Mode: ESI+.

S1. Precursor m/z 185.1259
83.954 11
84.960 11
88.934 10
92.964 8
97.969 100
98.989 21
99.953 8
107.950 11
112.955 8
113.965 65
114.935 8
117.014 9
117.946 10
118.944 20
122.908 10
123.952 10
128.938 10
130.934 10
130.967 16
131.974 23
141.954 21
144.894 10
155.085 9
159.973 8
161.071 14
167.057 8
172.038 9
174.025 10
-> Ion formula probably C5H13N8+. Much of the strong signal is not assigned to this ion. RT 1.5 min.

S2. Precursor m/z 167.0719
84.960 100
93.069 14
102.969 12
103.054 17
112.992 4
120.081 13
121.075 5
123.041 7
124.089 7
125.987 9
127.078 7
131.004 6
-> By mass alone: 103.054 C8H7+. No formula scored well. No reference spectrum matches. RT 5.5 min.

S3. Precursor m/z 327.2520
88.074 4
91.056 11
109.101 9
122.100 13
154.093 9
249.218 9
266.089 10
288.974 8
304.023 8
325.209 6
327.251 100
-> Ion formula probably C18H32N4Na+. This ion alone may not settle the call. RT 6.5 min.

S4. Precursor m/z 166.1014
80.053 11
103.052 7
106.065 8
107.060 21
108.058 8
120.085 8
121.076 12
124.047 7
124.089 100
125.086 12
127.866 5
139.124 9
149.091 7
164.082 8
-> No formula scored well. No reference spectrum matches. RT 6.8 min.

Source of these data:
Instrument: maXis
This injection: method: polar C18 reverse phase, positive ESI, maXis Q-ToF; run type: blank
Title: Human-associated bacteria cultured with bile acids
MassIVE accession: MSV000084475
